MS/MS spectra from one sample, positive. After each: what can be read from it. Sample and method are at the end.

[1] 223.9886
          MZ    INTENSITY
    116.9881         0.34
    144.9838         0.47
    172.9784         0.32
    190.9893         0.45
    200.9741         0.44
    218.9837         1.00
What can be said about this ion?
Reads as inorganic or metal-containing ion. Eluted at 16.7 min. Energy setting: 50.

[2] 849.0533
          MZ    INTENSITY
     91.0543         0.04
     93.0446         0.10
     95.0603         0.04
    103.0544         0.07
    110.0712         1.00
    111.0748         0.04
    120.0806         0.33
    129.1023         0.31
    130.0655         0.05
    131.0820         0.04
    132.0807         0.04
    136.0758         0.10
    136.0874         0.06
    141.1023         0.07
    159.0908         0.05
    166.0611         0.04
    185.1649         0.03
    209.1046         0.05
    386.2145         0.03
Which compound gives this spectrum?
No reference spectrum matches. Formula: undetermined. Small ions: 141.1023 C7H13N2O+, 136.0758 C8H10NO+, 129.1023 C6H13N2O+, 120.0806 C8H10N+, 110.0712 C5H8N3+, 103.0544 C8H7+, 93.0446 C5H5N2+. Commonly read as 120.0806 (phenylalanine immonium), 110.0712 (histidine immonium), though other structures fit. Eluted at 16.7 min. Energy setting: 50.

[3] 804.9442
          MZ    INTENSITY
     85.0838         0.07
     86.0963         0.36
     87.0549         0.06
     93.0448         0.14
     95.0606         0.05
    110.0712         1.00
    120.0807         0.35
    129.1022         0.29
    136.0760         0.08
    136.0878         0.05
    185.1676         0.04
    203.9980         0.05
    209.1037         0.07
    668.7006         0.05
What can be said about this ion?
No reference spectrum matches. Formula: undetermined. Small ions: 129.1022 C6H13N2O+, 120.0807 C8H10N+, 110.0712 C5H8N3+, 93.0448 C5H5N2+, 87.0549 C3H7N2O+, 86.0963 C5H12N+. Commonly read as 120.0807 (phenylalanine immonium), 110.0712 (histidine immonium), 86.0963 (leucine or isoleucine immonium), though other structures fit. The spectrum may be mixed. Eluted at 16.7 min. Energy setting: 50.

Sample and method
Source: Homo sapiens (uninfected)
Acquired on: Thermo Orbitrap Exploris 240
This injection: treatment: vehicle (DMSO); health: uninfected; time: 12 h; material: red blood cells; chromatography: HILIC; Atlantis Premier BEH Z-HILIC (100 x 2.1mm, 1.7um)
Title: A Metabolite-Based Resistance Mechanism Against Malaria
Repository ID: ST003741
